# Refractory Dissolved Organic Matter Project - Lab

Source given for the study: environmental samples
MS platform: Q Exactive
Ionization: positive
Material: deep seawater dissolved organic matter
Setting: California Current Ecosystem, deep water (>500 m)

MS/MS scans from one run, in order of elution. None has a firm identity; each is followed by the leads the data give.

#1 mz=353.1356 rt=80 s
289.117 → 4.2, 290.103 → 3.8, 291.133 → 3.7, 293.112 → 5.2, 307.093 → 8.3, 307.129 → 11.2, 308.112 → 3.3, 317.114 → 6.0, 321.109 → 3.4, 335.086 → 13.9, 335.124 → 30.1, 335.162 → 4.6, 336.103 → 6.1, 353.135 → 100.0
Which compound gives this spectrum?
Mass differences fit H2O to 335.124, 2 H2O to 317.114, CH2O2 to 307.129, C2H6O to 307.093. Formula: undetermined. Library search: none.

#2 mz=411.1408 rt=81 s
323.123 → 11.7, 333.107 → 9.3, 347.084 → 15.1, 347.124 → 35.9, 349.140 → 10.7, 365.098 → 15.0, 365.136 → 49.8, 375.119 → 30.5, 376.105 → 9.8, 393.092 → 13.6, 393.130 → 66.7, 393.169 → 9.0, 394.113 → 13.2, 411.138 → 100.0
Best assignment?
Best ion formula, uncertain: C21H24NaO7+.
Peak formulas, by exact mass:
  411.138 C21H24NaO7+ precursor
  393.130 C21H22NaO6+ loss of H2O
  365.136 C20H22NaO5+ loss of CH2O2
  365.098 C19H18NaO6+ loss of C2H6O
  349.140 C20H22NaO4+ loss of CH2O3
  347.124 C20H20NaO4+ loss of CH2O2 + H2O
  333.107 C19H18NaO4+ loss of C2H6O3
  323.123 C18H20NaO4+ loss of C3H4O3

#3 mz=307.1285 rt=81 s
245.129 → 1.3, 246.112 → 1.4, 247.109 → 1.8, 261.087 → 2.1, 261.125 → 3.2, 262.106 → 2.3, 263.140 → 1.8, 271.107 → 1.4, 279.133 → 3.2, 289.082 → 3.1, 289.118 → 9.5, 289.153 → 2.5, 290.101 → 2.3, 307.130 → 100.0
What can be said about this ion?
Mass differences fit NH3 to 290.101, H2O to 289.118, CO to 279.133, CH3NO to 262.106. Formula: undetermined. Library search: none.

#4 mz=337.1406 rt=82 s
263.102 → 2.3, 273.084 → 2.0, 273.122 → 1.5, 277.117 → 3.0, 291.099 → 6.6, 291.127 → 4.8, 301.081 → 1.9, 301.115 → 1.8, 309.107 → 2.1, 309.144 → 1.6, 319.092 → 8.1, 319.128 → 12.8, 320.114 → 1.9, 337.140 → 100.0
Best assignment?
Best ion formula, uncertain: C16H21N2O6+.
Peak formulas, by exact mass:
  337.140 C16H21N2O6+ precursor
  319.128 C16H19N2O5+ loss of H2O
  309.144 C15H21N2O5+ loss of CO
  309.107 C14H17N2O6+ loss of C2H4
  277.117 C14H17N2O4+ loss of C2H4O2
  273.122 C15H17N2O3+ loss of CH2O2 + H2O
  263.102 C13H15N2O4+ loss of C3H6O2

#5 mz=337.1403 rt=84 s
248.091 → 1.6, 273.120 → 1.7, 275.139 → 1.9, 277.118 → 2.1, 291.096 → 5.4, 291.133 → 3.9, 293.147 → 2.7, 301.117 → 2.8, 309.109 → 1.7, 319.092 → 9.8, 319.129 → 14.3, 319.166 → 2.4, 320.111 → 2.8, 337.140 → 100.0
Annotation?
Mass differences fit H2O to 319.129, 2 H2O to 301.117, CH2O2 to 291.133, C2H4O2 to 277.118. Formula: undetermined. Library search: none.

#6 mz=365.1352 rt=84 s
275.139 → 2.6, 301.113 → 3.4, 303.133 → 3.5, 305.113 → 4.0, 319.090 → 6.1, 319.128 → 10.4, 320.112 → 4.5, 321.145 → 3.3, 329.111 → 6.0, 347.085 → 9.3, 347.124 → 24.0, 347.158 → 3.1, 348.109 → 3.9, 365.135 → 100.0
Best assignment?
Best ion formula, uncertain: C20H22NaO5+. Another ion of the same compound would help confirm this.
Peak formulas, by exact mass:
  365.135 C20H22NaO5+ precursor
  347.124 C20H20NaO4+ loss of H2O
  321.145 C19H22NaO3+ loss of CO2
  319.128 C19H20NaO3+ loss of CH2O2
  305.113 C18H18NaO3+ loss of C2H4O2
  275.139 C18H20NaO+ loss of C2H2O4

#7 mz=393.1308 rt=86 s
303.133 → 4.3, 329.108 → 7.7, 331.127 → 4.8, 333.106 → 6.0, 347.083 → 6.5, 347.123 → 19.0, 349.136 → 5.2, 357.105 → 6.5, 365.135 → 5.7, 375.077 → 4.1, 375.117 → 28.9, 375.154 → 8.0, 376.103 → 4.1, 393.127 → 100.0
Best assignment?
Best ion formula, uncertain: C21H22NaO6+. Another ion of the same compound would help confirm this.

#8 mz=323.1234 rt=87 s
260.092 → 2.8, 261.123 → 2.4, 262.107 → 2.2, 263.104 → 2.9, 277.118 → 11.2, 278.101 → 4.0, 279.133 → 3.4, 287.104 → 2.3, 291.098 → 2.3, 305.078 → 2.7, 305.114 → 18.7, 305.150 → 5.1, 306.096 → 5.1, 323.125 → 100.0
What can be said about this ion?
Mass differences fit NH3 to 306.096, CO2 to 279.133, CH3NO to 278.101, CH2O2 to 277.118. Tentative formulas, best first: C13H21ClN4NaO2+ (71% of fragment height). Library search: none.
